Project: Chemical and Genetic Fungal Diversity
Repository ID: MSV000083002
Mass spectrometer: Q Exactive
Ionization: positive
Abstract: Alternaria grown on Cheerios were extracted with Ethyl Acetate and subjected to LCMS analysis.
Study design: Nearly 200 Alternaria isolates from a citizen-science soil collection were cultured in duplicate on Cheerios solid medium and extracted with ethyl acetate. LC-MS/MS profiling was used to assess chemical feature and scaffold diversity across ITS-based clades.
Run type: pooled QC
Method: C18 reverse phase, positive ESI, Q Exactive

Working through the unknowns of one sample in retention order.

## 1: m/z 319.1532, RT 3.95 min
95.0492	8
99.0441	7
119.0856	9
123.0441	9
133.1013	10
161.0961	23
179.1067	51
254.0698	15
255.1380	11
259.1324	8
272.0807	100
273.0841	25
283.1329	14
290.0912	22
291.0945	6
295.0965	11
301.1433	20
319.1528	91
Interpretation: Fragments: 301.1433 C18H21O4+, 179.1067 C11H15O2+, 161.0961 C11H13O+. Ion formula C18H23O5+; adduct and structure open.

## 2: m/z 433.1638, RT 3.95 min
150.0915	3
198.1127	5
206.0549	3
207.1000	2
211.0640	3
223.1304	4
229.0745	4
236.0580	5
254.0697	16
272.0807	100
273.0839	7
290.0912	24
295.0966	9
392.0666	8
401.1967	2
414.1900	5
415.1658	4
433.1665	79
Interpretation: Formula candidates: C18H29N2O8S+ 0.15.

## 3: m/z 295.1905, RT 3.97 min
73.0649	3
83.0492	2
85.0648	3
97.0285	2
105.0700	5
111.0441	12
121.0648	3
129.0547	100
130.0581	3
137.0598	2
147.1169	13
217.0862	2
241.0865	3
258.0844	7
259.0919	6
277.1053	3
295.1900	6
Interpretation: Fragment formulas: 147.1169 C11H15+, 129.0547 C6H9O3+, 111.0441 C6H7O2+, 105.0700 C8H9+. Likely formula C17H26O4 ([M+H]+, ion C17H27O4+).

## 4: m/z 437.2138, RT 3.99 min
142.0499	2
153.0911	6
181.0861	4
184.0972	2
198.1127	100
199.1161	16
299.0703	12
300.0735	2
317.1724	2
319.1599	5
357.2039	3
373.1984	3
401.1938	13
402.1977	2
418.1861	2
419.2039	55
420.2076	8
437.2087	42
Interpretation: Assigned ions: 419.2039 C21H32NaO7+, 181.0861 C10H13O3+, 153.0911 C9H13O2+. Best ion formula, uncertain: C21H34NaO8+. Some main peaks are unassigned, so the spectrum may be mixed.

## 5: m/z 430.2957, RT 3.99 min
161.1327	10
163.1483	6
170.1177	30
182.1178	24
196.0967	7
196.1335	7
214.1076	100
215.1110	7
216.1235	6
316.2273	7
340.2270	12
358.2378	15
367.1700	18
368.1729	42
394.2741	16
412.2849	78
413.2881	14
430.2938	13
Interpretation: Peaks explained: 412.2849 C26H38NO3+, 394.2741 C26H36NO2+, 358.2378 C22H32NO3+, 214.1076 C10H16NO4+, 182.1178 C10H16NO2+, 170.1177 C9H16NO2+. [M+H]+ of C26H39NO4, probably CCC(C)c1c(O)c(C(=O)C2C3C(C)CC(C)CC3C=CC2C2(C)OC2C)c(O)n1C.
Possible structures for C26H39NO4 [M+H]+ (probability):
- 0.73 CCC(C)c1c(O)c(C(=O)C2C3C(C)CC(C)CC3C=CC2C2(C)OC2C)c(O)n1C
- 0.08 C=C(C(C)O)C1C=CC2CC(C)CC(C)C2C1C(O)=C1C(=O)C(C(C)CC)N(C)C1=O
- 0.03 CC1=CC2CC(C)CC(C)C2C(C(=O)C2=C(O)C(C(C)C)N(C)C2=O)C1C1(C)OC1C
- 0.16 something else

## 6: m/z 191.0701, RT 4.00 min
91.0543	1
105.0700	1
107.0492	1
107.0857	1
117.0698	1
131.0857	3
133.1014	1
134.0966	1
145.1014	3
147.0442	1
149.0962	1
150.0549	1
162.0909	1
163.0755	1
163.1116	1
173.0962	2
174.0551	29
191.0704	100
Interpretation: Best ion formula, uncertain: C11H11O3+. A better scan would help confirm this.

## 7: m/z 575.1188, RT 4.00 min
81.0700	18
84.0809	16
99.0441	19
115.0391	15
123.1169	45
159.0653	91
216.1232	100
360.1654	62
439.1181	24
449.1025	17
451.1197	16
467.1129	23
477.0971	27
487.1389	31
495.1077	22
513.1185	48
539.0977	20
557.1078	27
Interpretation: Formula candidates: C22H29N2O12P2+ 0.09. Neutral losses: H2O to 557.1078, 2 H2O to 539.0977. By mass alone: 159.0653 C7H11O4+, 123.1169 C9H15+, 99.0441 C5H7O2+, 84.0809 C5H10N+, 81.0700 C6H9+. Commonly read as 84.0809 (lysine or pipecolate immonium), though other structures fit.

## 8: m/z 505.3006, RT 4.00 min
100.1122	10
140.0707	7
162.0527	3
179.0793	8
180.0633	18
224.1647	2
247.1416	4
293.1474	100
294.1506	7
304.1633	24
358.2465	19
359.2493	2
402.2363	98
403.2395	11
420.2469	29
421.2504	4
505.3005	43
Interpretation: Main product ions: 420.2469 C20H35N3NaO5+, 402.2363 C20H33N3NaO4+, 293.1474 C13H22N2NaO4+. Likely formula C24H42N4O6 ([M+Na]+, ion C24H42N4NaO6+).
Possible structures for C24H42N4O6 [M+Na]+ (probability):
- 0.13 CCC(C)C(NC(=O)C1CCCN1C(C)=O)C(=O)N(C)C(C(=O)N(C)C(C)C(=O)O)C(C)CC (in silico)
- 0.87 something else
